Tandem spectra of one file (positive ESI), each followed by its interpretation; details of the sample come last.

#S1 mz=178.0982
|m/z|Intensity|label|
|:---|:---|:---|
|178.0981|100|C8H17ClNO+ precursor|
|143.1056|1||
|142.1218|10|C8H16NO+ loss of HCl|
|125.0952|29||
|124.1111|2||
|119.0485|1||
|107.0848|9||
|100.1114|9|C6H14N+ loss of C2H3ClO|
|100.0750|6|C5H10NO+ loss of C3H7Cl|
|98.0957|1||
|97.1005|57|C7H13+ loss of CH4ClNO|
|88.0751|2||
|86.0595|9|C4H8NO+ loss of C4H9Cl|
|84.0804|1||
|83.0851|42|C6H11+ loss of C2H6ClNO|
|83.0487|2||
|81.0695|4|C6H9+ loss of C2H8ClNO|
|79.0539|3|C6H7+ loss of C2H10ClNO|
Result: Tentatively 8-chlorooctanamide, NC(=O)CCCCCCCCl (C8H16ClNO, [M+H]+). It comes off at 6.3 min.
Possible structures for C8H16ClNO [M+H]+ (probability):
- 8-chlorooctanamide, NC(=O)CCCCCCCCl (0.64)
- other (0.36)

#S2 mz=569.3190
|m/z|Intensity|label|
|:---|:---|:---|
|551.3644|15||
|525.3296|100|C31H45N2O5+ loss of CO2|
|507.3142|62||
|466.2914|22|C29H40NO4+|
|448.2823|32|C29H38NO3+|
|186.1263|17|C13H16N+|
|166.1215|19|C10H16NO+|
|150.0906|16|C9H12NO+|
|149.0953|11|C10H13O+|
|148.1111|27|C10H14N+|
|134.0957|14|C9H12N+|
|133.0638|12|C9H9O+|
|122.0958|11|C8H12N+|
|110.0957|12|C7H12N+|
|109.0641|11|C7H9O+|
|107.0848|12|C8H11+|
|95.0487|13|C6H7O+|
|93.0694|11|C7H9+|
Result: Tentative composition C32H45N2O7+. It comes off at 6.4 min.

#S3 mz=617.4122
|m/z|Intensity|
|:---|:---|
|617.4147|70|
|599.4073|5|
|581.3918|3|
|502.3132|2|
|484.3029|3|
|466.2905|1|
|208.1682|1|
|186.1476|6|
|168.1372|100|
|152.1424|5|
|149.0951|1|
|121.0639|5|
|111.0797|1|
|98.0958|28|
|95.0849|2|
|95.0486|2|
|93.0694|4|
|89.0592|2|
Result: Formula candidates: C35H57N2O7+ (score 0.54, explains 95%). Assuming C35H57N2O7+: assigned ions: 186.1476 C10H20NO2+, 168.1372 C10H18NO+, 152.1424 C10H18N+, 121.0639 C8H9O+, 98.0958 C6H12N+. It comes off at 6.4 min.

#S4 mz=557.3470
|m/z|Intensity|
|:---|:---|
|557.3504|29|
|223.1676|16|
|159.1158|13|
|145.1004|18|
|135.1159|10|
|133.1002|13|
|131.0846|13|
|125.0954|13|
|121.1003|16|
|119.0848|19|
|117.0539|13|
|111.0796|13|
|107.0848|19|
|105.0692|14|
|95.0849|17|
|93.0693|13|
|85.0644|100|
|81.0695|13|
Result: Small ions: 159.1158 C12H15+, 145.1004 C11H13+, 135.1159 C10H15+, 133.1002 C10H13+, 131.0846 C10H11+, 125.0954 C8H13O+, 121.1003 C9H13+, 119.0848 C9H11+, 117.0539 C5H9O3+, 111.0796 C7H11O+, 107.0848 C8H11+, 105.0692 C8H9+, 95.0849 C7H11+, 93.0693 C7H9+, 85.0644 C5H9O+, 81.0695 C6H9+. Formula candidates: C30H53O7S+ (score 0.28, explains 100%). It comes off at 6.4 min.

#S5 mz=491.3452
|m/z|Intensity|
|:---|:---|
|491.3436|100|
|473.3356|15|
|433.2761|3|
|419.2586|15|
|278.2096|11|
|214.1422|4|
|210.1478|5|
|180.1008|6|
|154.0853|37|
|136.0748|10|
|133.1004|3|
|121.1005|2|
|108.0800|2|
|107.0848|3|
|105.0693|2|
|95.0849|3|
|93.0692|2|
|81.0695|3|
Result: Mass differences fit H2O to 473.3356. Small ions: 154.0853 C8H12NO2+, 136.0748 C8H10NO+, 133.1004 C10H13+, 121.1005 C9H13+, 108.0800 C7H10N+, 107.0848 C8H11+, 105.0693 C8H9+, 95.0849 C7H11+, 93.0692 C7H9+, 81.0695 C6H9+. Possible markers: 136.0748 (tyrosine immonium). It comes off at 6.4 min.

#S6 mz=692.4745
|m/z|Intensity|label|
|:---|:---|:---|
|205.1420|6|C10H21O4+|
|191.1266|11|C9H19O4+|
|177.1111|8|C8H17O4+|
|161.1163|6|C8H17O3+|
|156.1010|6|C8H14NO2+|
|147.1006|33|C7H15O3+|
|145.0848|4|C7H13O3+|
|133.0850|47|C6H13O3+|
|131.0695|4||
|129.0900|3||
|117.0902|4||
|115.0745|3||
|103.0747|40|C5H11O2+|
|103.0383|4|C4H7O3+|
|101.0591|19|C5H9O2+|
|89.0592|100|C4H9O2+|
|87.0799|3||
|87.0436|16|C4H7O2+|
Result: C32H70NO14+; most likely C32H66O14 as [M+NH4]+. No structure assigned. It comes off at 6.5 min.

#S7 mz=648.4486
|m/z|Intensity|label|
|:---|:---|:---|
|249.1682|3||
|235.1517|2||
|205.1420|7|C10H21O4+|
|191.1264|13|C9H19O4+|
|177.1110|7|C8H17O4+|
|161.1161|7|C8H17O3+|
|147.1005|35|C7H15O3+|
|145.0849|3||
|133.0850|48|C6H13O3+|
|131.0695|3||
|129.0898|3||
|117.0901|4|C6H13O2+|
|107.0696|3||
|103.0747|38|C5H11O2+|
|101.0591|16|C5H9O2+|
|89.0591|100|C4H9O2+|
|87.0435|13|C4H7O2+|
|85.0642|3||
Result: C30H66NO13+; most likely C30H62O13 as [M+NH4]+. No structure assigned. Class: Organooxygen compounds. It comes off at 6.5 min.

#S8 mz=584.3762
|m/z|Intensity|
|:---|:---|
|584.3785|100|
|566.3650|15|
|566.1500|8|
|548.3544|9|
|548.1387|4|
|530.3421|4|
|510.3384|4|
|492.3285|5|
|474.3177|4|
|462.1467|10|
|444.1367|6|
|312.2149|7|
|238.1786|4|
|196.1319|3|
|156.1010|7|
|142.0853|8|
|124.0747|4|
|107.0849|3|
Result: Mass differences fit H2O to 566.3650, 2 H2O to 548.3544. Small ions: 156.1010 C8H14NO2+, 142.0853 C7H12NO2+, 124.0747 C7H10NO+, 107.0849 C8H11+. It comes off at 6.5 min.

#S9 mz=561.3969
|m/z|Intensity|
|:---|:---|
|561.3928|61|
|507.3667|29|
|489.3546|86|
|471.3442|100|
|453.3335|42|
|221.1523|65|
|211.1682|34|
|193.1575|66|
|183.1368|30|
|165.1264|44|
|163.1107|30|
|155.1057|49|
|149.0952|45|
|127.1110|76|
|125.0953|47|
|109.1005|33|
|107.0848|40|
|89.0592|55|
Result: Mass differences fit 3 H2O to 507.3667. Small ions: 165.1264 C11H17O+, 163.1107 C11H15O+, 155.1057 C9H15O2+, 149.0952 C10H13O+, 127.1110 C8H15O+, 125.0953 C8H13O+, 109.1005 C8H13+, 107.0848 C8H11+, 89.0592 C4H9O2+. Possible markers: 89.0592 (polyethylene glycol unit). It comes off at 6.6 min.

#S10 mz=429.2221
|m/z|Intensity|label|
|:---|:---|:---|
|359.1805|60|C14H32O8P+ loss of C4H6O|
|341.1701|41|C14H30O7P+ loss of C4H8O2|
|287.1234|45|C10H24O7P+|
|259.0923|13|C8H20O7P+|
|243.0976|73|C8H20O6P+|
|241.0819|42|C8H18O6P+|
|199.0716|15|C6H16O5P+|
|187.0353|87|C4H12O6P+|
|169.0249|14|C4H10O5P+|
|143.0094|100|C2H8O5P+|
|124.9990|31|C2H6O4P+|
|115.0746|12|C6H11O2+|
|104.0779|14||
|103.0746|46|C5H11O2+|
|101.0954|25|C6H13O+|
|98.9835|80|H4O4P+|
|83.0851|18|C6H11+|
|81.0695|13|C6H9+|
Result: C18H38O9P+; most likely C18H37O9P as [M+H]+. No structure assigned. It comes off at 6.6 min.

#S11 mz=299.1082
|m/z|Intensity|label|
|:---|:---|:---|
|299.1081|100|C12H20NaO7+ precursor|
|281.1882|10||
|201.1260|6||
|197.1311|8||
|185.1311|13||
|183.1155|7||
|172.1234|7||
|171.1156|11||
|159.1157|13||
|157.1001|29|C12H13+|
|145.1001|20|C11H13+|
|143.0845|16|C11H11+|
|131.0845|8|C10H11+|
|129.0689|11|C10H9+|
|119.0847|9|C9H11+|
|117.0690|11|C9H9+|
|93.0692|13|C7H9+|
|91.0536|7|C7H7+|
Result: [M+Na]+ of C12H20O7; probably Triethyl citrate, CCOC(=O)CC(O)(CC(=O)OCC)C(=O)OCC or a near isomer. It comes off at 6.6 min.
Possible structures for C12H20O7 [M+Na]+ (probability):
- Triethyl citrate, CCOC(=O)CC(O)(CC(=O)OCC)C(=O)OCC (0.37)
- other (0.63)

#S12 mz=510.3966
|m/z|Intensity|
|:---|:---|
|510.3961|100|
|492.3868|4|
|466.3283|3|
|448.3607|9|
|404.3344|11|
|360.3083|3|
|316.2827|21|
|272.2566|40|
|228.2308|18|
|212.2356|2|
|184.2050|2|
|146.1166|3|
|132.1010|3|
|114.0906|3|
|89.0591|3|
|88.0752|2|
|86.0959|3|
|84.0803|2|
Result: Formula candidates: C26H56NO8+ (score 0.85, explains 96%). If right, neutral C26H55NO8, [M+H]+. Assuming C26H56NO8+: fragments: 492.3868 C26H54NO7+, 448.3607 C24H50NO6+, 404.3344 C22H46NO5+, 360.3083 C20H42NO4+, 316.2827 C18H38NO3+, 272.2566 C16H34NO2+, 228.2308 C14H30NO+, 212.2356 C14H30N+, 184.2050 C12H26N+, 146.1166 C7H16NO2+, 132.1010 C6H14NO2+, 114.0906 C6H12NO+, 89.0591 C4H9O2+, 88.0752 C4H10NO+, 86.0959 C5H12N+, 84.0803 C5H10N+. It comes off at 6.6 min.

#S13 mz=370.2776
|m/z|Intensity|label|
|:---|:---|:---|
|191.1262|24|C9H19O4+|
|159.1003|100|C8H15O3+|
|141.0898|4||
|133.0849|1||
|119.0693|2||
|115.0743|1||
|107.0694|12|C4H11O3+|
|105.0901|2||
|105.0537|6|C4H9O3+|
|103.0745|16|C5H11O2+|
|97.0640|2||
|89.0590|23|C4H9O2+|
|87.0434|49|C4H7O2+|
Result: C17H40NO7+; most likely C17H36O7 as [M+NH4]+. No structure assigned. It comes off at 6.7 min.

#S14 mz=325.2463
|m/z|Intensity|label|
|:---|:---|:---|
|325.2474|39|C18H33N2O3+ precursor|
|291.1934|30||
|290.2093|72|C18H28NO2+ loss of H2O + NH3|
|273.1830|100||
|272.1991|50|C18H26NO+ loss of 2 H2O + NH3|
|255.1727|60||
|237.1625|24||
|175.1106|29|C12H15O+|
|171.1156|23|C13H15+|
|161.0949|25|C11H13O+|
|147.1157|30|C11H15+|
|145.1000|24|C11H13+|
|135.1158|25|C10H15+|
|133.1003|31|C10H13+|
|121.1004|26|C9H13+|
|95.0849|23|C7H11+|
|93.0692|25|C7H9+|
|81.0695|25|C6H9+|
Result: Tentative composition C18H33N2O3+. The call may need more than this one scan. It comes off at 6.7 min.

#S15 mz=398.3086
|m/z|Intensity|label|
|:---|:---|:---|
|398.3120|4|C19H44NO7+ precursor|
|191.1264|31|C9H19O4+|
|159.1006|100|C8H15O3+|
|141.0899|3||
|133.0850|2||
|117.0900|1||
|117.0538|2||
|115.0746|1||
|112.0497|2||
|107.0695|8|C4H11O3+|
|105.0904|1||
|105.0539|4|C4H9O3+|
|103.0747|12|C5H11O2+|
|103.0382|2||
|97.0639|1||
|89.0591|16|C4H9O2+|
|87.0435|29|C4H7O2+|
|85.0644|1||
Result: Tentative composition C19H44NO7+. It comes off at 6.7 min.

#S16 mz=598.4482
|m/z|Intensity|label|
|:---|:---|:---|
|598.4492|100|C30H64NO10+ precursor|
|580.4394|2|C30H62NO9+ loss of H2O|
|536.4116|7|C28H58NO8+ loss of C2H6O2|
|492.3860|14|C26H54NO7+|
|316.2825|35|C18H38NO3+|
|272.2566|34|C16H34NO2+|
|228.2307|10|C14H30NO+|
|212.2360|3|C14H30N+|
|210.2200|3|C14H28N+|
|190.1425|2|C9H20NO3+|
|184.2045|2|C12H26N+|
|146.1165|4||
|132.1009|3||
|114.0904|3||
|89.0592|3|C4H9O2+|
|88.0751|2||
|86.0959|3||
|84.0804|3||
Result: Tentative composition C30H64NO10+. The call may need more than this one scan. It comes off at 6.7 min.

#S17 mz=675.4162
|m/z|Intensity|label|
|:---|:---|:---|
|675.4181|26|C37H59N2O9+ precursor|
|657.4069|13|C37H57N2O8+ loss of H2O|
|639.3970|6|C37H55N2O7+ loss of 2 H2O|
|613.4177|2||
|595.4075|4||
|502.3127|2||
|484.3024|6|C29H42NO5+|
|466.2914|4||
|244.1527|2||
|156.1009|100|C8H14NO2+|
|128.1060|2||
|121.0639|4||
|112.1112|5|C7H14N+|
|110.0956|2||
|93.0692|3||
|75.0468|1||
Result: C37H59N2O9+; most likely C37H58N2O9 as [M+H]+. No structure assigned. This ion alone may not settle the call. It comes off at 6.7 min.

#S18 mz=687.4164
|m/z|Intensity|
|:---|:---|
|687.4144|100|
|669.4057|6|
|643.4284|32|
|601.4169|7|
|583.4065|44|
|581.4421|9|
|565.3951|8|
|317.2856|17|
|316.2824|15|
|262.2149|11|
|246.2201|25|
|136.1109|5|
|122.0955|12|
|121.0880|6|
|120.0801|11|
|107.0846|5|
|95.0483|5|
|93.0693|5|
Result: Mass differences fit H2O to 669.4057, CO2 to 643.4284, C3H2O3 to 601.4169. Formula candidates: C38H59N2O9+ (score 0.79, explains 89%). If right, neutral C38H58N2O9, [M+H]+. Assuming C38H59N2O9+: assigned ions: 669.4057 C38H57N2O8+, 643.4284 C37H59N2O7+, 601.4169 C35H57N2O6+, 583.4065 C35H55N2O5+, 565.3951 C35H53N2O4+, 316.2824 C18H38NO3+, 262.2149 C17H28NO+, 246.2201 C17H28N+, 136.1109 C9H14N+, 122.0955 C8H12N+, 120.0801 C8H10N+, 107.0846 C8H11+, 95.0483 C6H7O+, 93.0693 C7H9+. It comes off at 6.8 min.

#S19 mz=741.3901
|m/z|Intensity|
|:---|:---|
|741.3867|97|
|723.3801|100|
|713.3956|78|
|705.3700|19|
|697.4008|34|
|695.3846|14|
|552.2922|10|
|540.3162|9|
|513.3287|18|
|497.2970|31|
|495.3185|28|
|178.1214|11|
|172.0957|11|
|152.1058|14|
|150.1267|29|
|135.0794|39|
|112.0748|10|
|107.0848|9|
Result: Mass differences fit H2O to 723.3801, CO to 713.3956, 2 H2O to 705.3700, CO2 to 697.4008. Formula candidates: C40H57N2O11+ (score 0.77, explains 100%); C32H61N4O13S+ (score 0.08, explains 100%). If right, neutral C40H56N2O11, [M+H]+. Assuming C40H57N2O11+: peaks explained: 723.3801 C40H55N2O10+, 713.3956 C39H57N2O10+, 705.3700 C40H53N2O9+, 697.4008 C39H57N2O9+, 695.3846 C39H55N2O9+, 552.2922 C32H42NO7+, 513.3287 C30H45N2O5+, 497.2970 C29H41N2O5+, 495.3185 C30H43N2O4+, 178.1214 C11H16NO+, 172.0957 C8H14NO3+, 152.1058 C9H14NO+, 150.1267 C10H16N+, 135.0794 C9H11O+, 112.0748 C6H10NO+, 107.0848 C8H11+. It comes off at 6.8 min.

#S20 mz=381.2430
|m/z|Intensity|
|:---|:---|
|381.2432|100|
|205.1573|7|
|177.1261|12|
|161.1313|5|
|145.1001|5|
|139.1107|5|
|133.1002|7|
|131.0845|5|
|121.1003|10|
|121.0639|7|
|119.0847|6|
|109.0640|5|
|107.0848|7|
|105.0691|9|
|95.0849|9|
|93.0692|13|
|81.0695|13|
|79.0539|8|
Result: Formula candidates: C22H37O3S+ (score 0.56, explains 100%). Assuming C22H37O3S+: assigned ions: 205.1573 C14H21O+, 177.1261 C12H17O+, 161.1313 C12H17+, 145.1001 C11H13+, 139.1107 C9H15O+, 133.1002 C10H13+, 131.0845 C10H11+, 121.1003 C9H13+, 121.0639 C8H9O+, 119.0847 C9H11+, 109.0640 C7H9O+, 107.0848 C8H11+, 105.0691 C8H9+, 95.0849 C7H11+, 93.0692 C7H9+, 81.0695 C6H9+, 79.0539 C6H7+. It comes off at 6.8 min.

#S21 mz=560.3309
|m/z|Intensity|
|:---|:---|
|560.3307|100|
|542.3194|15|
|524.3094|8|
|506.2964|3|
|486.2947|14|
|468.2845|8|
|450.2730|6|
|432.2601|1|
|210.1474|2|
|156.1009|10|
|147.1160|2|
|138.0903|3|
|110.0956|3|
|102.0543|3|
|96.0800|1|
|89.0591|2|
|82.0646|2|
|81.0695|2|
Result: Mass differences fit H2O to 542.3194, 2 H2O to 524.3094. Formula candidates: C28H51NO8P+ (score 0.80, explains 100%); C33H47NNaO5+ (score 0.11, explains 100%). If right, neutral C28H50NO8P, [M+H]+. Assuming C28H51NO8P+: fragment formulas: 542.3194 C28H49NO7P+, 524.3094 C28H47NO6P+, 486.2947 C25H45NO6P+, 468.2845 C25H43NO5P+, 450.2730 C25H41NO4P+, 210.1474 C12H20NO2+, 156.1009 C8H14NO2+, 147.1160 C11H15+, 138.0903 C8H12NO+, 110.0956 C7H12N+, 102.0543 C4H8NO2+, 96.0800 C6H10N+, 82.0646 C5H8N+, 81.0695 C6H9+. It comes off at 6.8 min.

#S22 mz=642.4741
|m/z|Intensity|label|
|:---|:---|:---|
|642.4747|100|C32H68NO11+ precursor|
|624.3727|1||
|492.3863|11|C26H54NO7+|
|448.3601|22|C24H50NO6+|
|404.3344|25|C22H46NO5+|
|360.3085|18|C20H42NO4+|
|316.2829|2|C18H38NO3+|
|272.2554|1||
|264.1795|1|C12H26NO5+|
|228.2309|2|C14H30NO+|
|212.2357|5|C14H30N+|
|210.2202|3|C14H28N+|
|184.2049|3|C12H26N+|
|135.0793|1||
|114.0907|4|C6H12NO+|
|89.0592|5|C4H9O2+|
|86.0960|4|C5H12N+|
|84.0803|3|C5H10N+|
Result: Tentative composition C32H68NO11+. It comes off at 6.8 min.

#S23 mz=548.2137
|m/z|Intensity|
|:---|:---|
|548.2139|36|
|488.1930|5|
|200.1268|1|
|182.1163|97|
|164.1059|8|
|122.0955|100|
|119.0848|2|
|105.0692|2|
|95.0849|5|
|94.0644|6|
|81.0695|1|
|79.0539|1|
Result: Small ions: 164.1059 C10H14NO+, 122.0955 C8H12N+, 95.0849 C7H11+, 94.0644 C6H8N+. Formula candidates: C20H38NO16+ (score 0.45, explains 100%); C24H40NO9P2+ (score 0.40, explains 100%); C33H30N3O5+ (score 0.09, explains 100%). It comes off at 6.9 min.

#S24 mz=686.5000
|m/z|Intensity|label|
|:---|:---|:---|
|686.5006|100|C34H72NO12+ precursor|
|536.4120|7|C28H58NO8+|
|492.3862|13|C26H54NO7+|
|448.3602|30|C24H50NO6+|
|404.3343|18|C22H46NO5+|
|360.3084|14|C20H42NO4+|
|316.2827|1||
|308.2046|1|C14H30NO6+|
|228.2306|1|C14H30NO+|
|212.2357|7|C14H30N+|
|210.2200|4|C14H28N+|
|184.2047|3|C12H26N+|
|167.1056|1||
|120.0800|1|C8H10N+|
|114.0905|5|C6H12NO+|
|89.0591|6|C4H9O2+|
|86.0959|5|C5H12N+|
|84.0803|3|C5H10N+|
Result: Tentative composition C34H72NO12+. It comes off at 6.9 min.
Possible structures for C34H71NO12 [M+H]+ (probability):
- CCCCCCCCCCN(CCOCCOCCOCCOCCOCCO)CCOCCOCCOCCOCCOCCO (in silico) (0.13)
- other (0.87)

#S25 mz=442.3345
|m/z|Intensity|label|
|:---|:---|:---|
|442.3367|1|C21H48NO8+ precursor|
|425.3079|18|C21H45O8+ loss of NH3|
|367.2663|3||
|309.2248|1||
|291.2142|3||
|251.1835|5|C12H27O5+|
|233.1732|19|C12H25O4+|
|193.1424|1||
|175.1317|40|C9H19O3+|
|159.1369|1||
|157.1212|2||
|135.1006|1||
|117.0901|100|C6H13O2+|
|115.0745|19|C6H11O2+|
|101.0954|8|C6H13O+|
|99.0797|8|C6H11O+|
|97.0641|2||
|87.0435|1||
Result: Likely PPG (7), CC(O)COC(C)COC(C)COC(C)COC(C)COC(C)COC(C)CO (C21H44O8, [M+NH4]+). Class: Organooxygen compounds. It comes off at 6.9 min.
Possible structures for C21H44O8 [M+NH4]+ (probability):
- PPG (7), CC(O)COC(C)COC(C)COC(C)COC(C)COC(C)COC(C)CO (0.76)
- CC(O)COCC(C)OCC(C)OCC(C)OCC(C)OCC(C)OCC(C)O (0.04)
- other (0.20)

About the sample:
Source given for the study: environmental samples
MS platform: Q Exactive
Material: sea spray aerosol
Time: time point B
Bloom: 2
Setting: BEAST 2018 mesocosm experiment
Title: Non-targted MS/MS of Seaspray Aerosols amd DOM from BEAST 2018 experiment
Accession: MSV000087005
